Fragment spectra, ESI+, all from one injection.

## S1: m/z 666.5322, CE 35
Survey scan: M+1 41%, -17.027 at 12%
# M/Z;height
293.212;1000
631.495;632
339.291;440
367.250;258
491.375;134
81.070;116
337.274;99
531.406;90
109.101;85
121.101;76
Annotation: Ion C39H72NO7+, likely [M+NH4]+ of C39H68O7; structure open. Estimated probability 0.82. Elutes at 278 s.
Peak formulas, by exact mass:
- 81.070: C6H9+
- 109.101: C8H13+
- 293.212: C18H29O3+
- 337.274: C21H37O3+
- 339.291: C21H39O3+
- 367.250: C21H35O5+
- 491.375: C30H51O5+
- 631.495: C39H67O6+ (H2O + NH3 lost)

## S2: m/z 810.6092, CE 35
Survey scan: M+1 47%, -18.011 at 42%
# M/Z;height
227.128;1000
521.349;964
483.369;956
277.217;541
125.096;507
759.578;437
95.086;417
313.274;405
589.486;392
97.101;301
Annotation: Fragments with one fitting formula: 125.096 C8H13O+, 97.101 C7H13+, 95.086 C7H11+. Elutes at 278 s.

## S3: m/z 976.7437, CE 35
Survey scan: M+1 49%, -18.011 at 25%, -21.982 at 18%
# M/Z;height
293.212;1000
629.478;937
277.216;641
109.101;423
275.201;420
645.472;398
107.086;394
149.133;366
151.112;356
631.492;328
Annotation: Fragments with one fitting formula: 151.112 C10H15O+, 149.133 C11H17+, 109.101 C8H13+, 107.086 C8H11+. Elutes at 278 s.

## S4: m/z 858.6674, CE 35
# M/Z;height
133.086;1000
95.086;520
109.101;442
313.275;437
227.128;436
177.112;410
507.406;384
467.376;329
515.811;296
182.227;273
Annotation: Fragments with one fitting formula: 133.086 C6H13O3+, 109.101 C8H13+, 95.086 C7H11+. The spectrum may be mixed. Elutes at 279 s.

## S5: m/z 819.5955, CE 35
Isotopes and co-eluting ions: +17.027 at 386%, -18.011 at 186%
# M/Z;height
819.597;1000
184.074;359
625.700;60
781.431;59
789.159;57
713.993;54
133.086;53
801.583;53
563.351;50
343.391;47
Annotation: Losses from the precursor: H2O to 801.583. Fragments with one fitting formula: 133.086 C6H13O3+. Elutes at 279 s.

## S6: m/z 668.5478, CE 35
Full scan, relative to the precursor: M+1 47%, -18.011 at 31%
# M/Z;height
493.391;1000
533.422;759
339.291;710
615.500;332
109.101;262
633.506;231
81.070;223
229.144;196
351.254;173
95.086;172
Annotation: Tentative composition C39H74NO7+. Elutes at 279 s.
Peak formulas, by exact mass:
- 81.070: C6H9+
- 95.086: C7H11+
- 109.101: C8H13+
- 229.144: C12H21O4+
- 339.291: C21H39O3+
- 351.254: C21H35O4+
- 493.391: C30H53O5+
- 615.500: C39H67O5+ (2 H2O + NH3 lost)

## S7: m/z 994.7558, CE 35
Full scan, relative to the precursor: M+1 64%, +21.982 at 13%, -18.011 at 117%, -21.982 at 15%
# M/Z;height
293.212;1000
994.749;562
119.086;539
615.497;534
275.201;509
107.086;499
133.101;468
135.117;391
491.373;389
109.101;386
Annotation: Fragments with one fitting formula: 133.101 C10H13+, 119.086 C9H11+, 109.101 C8H13+, 107.086 C8H11+. Elutes at 279 s.

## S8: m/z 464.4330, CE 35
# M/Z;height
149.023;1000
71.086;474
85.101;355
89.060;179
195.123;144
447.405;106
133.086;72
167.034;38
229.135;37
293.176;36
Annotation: Composition C26H58NO5+; not identified further. A better scan would help confirm this. Estimated probability 0.97. The spectrum may be mixed. Elutes at 279 s.
Peak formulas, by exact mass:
- 71.086: C5H11+
- 85.101: C6H13+
- 195.123: C8H19O5+
- 447.405: C26H55O5+ (NH3 lost)

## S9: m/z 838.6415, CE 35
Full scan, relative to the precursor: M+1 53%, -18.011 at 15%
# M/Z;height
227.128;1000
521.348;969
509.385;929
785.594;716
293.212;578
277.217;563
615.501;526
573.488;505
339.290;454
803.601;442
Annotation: Losses from the precursor: H2O + NH3 to 803.601. Elutes at 280 s.

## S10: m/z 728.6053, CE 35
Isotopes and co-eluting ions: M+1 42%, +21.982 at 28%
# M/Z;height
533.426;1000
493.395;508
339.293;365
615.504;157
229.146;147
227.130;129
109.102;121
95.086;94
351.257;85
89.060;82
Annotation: Tentative composition C42H82NO8+. This spectrum alone may not be enough to confirm it. Elutes at 280 s.

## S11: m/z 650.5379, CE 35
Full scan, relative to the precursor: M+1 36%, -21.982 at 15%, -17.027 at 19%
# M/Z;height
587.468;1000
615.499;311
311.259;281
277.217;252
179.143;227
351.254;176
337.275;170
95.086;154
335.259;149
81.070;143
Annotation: Ion C39H72NO6+, likely [M+NH4]+ of C39H68O6; structure open. Estimated probability 0.75. Elutes at 280 s.
Peak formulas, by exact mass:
- 81.070: C6H9+
- 95.086: C7H11+
- 179.143: C12H19O+
- 277.217: C18H29O2+
- 311.259: C19H35O3+
- 335.259: C21H35O3+
- 337.275: C21H37O3+
- 351.254: C21H35O4+
- 587.468: C37H63O5+ (C2H9NO lost)
- 615.499: C39H67O5+ (H2O + NH3 lost)

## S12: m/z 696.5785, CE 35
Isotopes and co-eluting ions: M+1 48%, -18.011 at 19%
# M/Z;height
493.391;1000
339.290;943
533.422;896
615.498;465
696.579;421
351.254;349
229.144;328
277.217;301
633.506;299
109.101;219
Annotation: Tentative composition C41H78NO7+. A better scan would help confirm this. Estimated probability 0.70. Elutes at 280 s.
Peak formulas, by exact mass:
- 109.101: C8H13+
- 229.144: C12H21O4+
- 277.217: C18H29O2+
- 339.290: C21H39O3+
- 351.254: C21H35O4+
- 493.391: C30H53O5+
- 615.498: C39H67O5+ (C2H11NO2 lost)
- 696.579: precursor

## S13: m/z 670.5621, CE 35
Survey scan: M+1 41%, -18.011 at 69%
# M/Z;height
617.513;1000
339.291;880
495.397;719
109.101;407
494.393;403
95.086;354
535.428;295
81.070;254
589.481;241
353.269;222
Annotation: Tentative composition C39H76NO7+. Elutes at 280 s.
Peak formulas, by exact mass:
- 81.070: C6H9+
- 95.086: C7H11+
- 109.101: C8H13+
- 339.291: C21H39O3+
- 353.269: C21H37O4+
- 589.481: C37H65O5+ (C2H11NO2 lost)
- 617.513: C39H69O5+ (2 H2O + NH3 lost)

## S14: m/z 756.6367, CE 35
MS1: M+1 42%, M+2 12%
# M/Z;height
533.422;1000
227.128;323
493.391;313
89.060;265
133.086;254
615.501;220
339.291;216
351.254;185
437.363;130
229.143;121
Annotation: Tentative composition C44H86NO8+. A better scan would help confirm this. Estimated probability 0.78. Elutes at 280 s.
Peak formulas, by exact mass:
- 227.128: C12H19O4+
- 229.143: C12H21O4+
- 339.291: C21H39O3+
- 351.254: C21H35O4+
- 437.363: C27H49O4+

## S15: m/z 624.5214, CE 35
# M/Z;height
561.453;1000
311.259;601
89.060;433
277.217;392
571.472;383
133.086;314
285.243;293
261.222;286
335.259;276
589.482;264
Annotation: Tentative composition C37H70NO6+. The spectrum may be mixed. Elutes at 281 s.
Peak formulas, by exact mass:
- 261.222: C18H29O+
- 277.217: C18H29O2+
- 285.243: C17H33O3+
- 311.259: C19H35O3+
- 335.259: C21H35O3+
- 561.453: C35H61O5+ (C2H9NO lost)
- 571.472: C37H63O4+ (2 H2O + NH3 lost)
- 589.482: C37H65O5+ (H2O + NH3 lost)

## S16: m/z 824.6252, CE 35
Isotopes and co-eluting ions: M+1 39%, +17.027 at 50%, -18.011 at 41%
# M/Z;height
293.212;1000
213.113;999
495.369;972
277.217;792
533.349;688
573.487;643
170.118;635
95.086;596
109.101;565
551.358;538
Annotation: Fragments with one fitting formula: 170.118 C9H16NO2+, 109.101 C8H13+, 95.086 C7H11+. Elutes at 281 s.

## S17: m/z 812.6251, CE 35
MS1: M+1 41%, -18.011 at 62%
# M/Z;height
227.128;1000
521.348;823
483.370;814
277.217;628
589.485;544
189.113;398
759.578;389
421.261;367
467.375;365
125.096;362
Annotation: Tentative composition C46H86NO10+. Estimated probability 0.83. Elutes at 281 s.
Peak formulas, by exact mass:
- 125.096: C8H13O+
- 189.113: C9H17O4+
- 227.128: C12H19O4+
- 277.217: C18H29O2+
- 421.261: C27H35NO3+•
- 467.375: C28H51O5+
- 483.370: C28H51O6+
- 589.485: C37H65O5+
- 759.578: C46H79O8+ (2 H2O + NH3 lost)

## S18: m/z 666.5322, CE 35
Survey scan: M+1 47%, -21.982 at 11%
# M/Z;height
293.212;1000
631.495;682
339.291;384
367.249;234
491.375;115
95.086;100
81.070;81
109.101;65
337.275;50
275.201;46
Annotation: Ion C39H72NO7+, likely [M+NH4]+ of C39H68O7; structure open. Estimated probability 0.82. Elutes at 282 s.
Peak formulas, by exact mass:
- 81.070: C6H9+
- 95.086: C7H11+
- 109.101: C8H13+
- 275.201: C18H27O2+
- 293.212: C18H29O3+
- 337.275: C21H37O3+
- 339.291: C21H39O3+
- 367.249: C21H35O5+
- 491.375: C30H51O5+
- 631.495: C39H67O6+ (H2O + NH3 lost)

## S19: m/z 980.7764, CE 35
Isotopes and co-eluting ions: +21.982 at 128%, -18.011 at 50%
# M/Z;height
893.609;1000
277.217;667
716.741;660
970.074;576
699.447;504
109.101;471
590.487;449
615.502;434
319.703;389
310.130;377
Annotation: Fragments with one fitting formula: 109.101 C8H13+. Elutes at 282 s.

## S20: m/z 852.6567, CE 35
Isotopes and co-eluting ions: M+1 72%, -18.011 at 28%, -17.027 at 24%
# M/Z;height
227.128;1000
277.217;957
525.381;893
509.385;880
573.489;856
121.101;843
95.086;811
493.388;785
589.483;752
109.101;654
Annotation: Fragments with one fitting formula: 109.101 C8H13+, 95.086 C7H11+. Elutes at 282 s.

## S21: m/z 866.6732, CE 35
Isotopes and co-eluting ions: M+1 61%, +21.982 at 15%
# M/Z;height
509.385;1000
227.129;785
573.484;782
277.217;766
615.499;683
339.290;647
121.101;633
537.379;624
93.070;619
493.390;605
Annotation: Fragments with one fitting formula: 93.070 C7H9+. Elutes at 282 s.

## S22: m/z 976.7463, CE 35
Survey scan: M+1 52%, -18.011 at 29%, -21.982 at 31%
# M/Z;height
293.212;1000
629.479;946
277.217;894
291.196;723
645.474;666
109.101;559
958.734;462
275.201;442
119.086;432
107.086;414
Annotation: Losses from the precursor: H2O to 958.734. Fragments with one fitting formula: 119.086 C9H11+, 109.101 C8H13+, 107.086 C8H11+. Elutes at 282 s.

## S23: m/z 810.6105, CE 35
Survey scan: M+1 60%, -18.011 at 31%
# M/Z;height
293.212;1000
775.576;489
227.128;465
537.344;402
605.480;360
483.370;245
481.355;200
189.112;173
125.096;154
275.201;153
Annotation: Fragments with one fitting formula: 125.096 C8H13O+. Elutes at 282 s.

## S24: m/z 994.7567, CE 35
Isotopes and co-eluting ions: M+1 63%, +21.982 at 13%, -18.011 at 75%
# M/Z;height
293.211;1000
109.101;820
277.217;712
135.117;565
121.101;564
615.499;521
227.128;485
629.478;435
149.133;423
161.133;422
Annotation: Fragments with one fitting formula: 161.133 C12H17+, 149.133 C11H17+, 109.101 C8H13+. Elutes at 283 s.

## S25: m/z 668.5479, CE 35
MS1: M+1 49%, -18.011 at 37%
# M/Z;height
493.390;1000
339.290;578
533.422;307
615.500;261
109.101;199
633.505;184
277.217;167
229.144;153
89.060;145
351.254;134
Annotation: Tentative composition C39H74NO7+. Elutes at 283 s.
Peak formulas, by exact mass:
- 109.101: C8H13+
- 229.144: C12H21O4+
- 277.217: C18H29O2+
- 339.290: C21H39O3+
- 351.254: C21H35O4+
- 493.390: C30H53O5+
- 615.500: C39H67O5+ (2 H2O + NH3 lost)

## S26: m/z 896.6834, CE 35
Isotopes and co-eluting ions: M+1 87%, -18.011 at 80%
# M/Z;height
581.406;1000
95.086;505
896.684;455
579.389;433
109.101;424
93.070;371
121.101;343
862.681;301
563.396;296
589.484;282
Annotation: Tentative composition C51H94NO11+. Estimated probability 0.52. Elutes at 283 s.
Peak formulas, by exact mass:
- 93.070: C7H9+
- 95.086: C7H11+
- 109.101: C8H13+
- 563.396: C33H55O7+
- 579.389: C33H55O8+
- 581.406: C33H57O8+
- 589.484: C37H65O5+
- 896.684: precursor

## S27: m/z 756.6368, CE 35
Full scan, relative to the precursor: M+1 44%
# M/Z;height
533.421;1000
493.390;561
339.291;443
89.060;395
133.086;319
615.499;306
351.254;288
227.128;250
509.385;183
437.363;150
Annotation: Tentative composition C44H86NO8+. A better scan would help confirm this. Estimated probability 0.78. Elutes at 283 s.
Peak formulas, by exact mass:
- 227.128: C12H19O4+
- 339.291: C21H39O3+
- 351.254: C21H35O4+
- 437.363: C27H49O4+

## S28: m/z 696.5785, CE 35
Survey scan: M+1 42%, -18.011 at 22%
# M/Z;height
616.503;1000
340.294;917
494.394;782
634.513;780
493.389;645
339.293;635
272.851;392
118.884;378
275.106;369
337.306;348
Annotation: Tentative composition C41H78NO7+. A better scan would help confirm this. Elutes at 284 s.

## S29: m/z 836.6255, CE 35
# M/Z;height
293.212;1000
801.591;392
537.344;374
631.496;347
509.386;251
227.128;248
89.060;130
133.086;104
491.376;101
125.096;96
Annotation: Fragments with one fitting formula: 133.086 C6H13O3+, 125.096 C8H13O+, 89.060 C4H9O2+. The spectrum may be mixed. Elutes at 284 s.

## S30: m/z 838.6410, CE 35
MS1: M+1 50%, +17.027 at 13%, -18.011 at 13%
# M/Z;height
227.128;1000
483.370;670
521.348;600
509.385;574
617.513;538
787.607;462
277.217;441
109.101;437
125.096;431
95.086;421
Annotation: Fragments with one fitting formula: 125.096 C8H13O+, 109.101 C8H13+, 95.086 C7H11+. Elutes at 284 s.

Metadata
Source: Homo sapiens
Mass spectrometer: Obitrap ID-X Tribrid
Sample metadata: material: tibial bone; time: 2-10 days (fresh, pre-placement); method: reversed-phase C18, positive ESI, lipidomics; decomposition stage: Fresh; clinical group: deceased body donor
Dataset: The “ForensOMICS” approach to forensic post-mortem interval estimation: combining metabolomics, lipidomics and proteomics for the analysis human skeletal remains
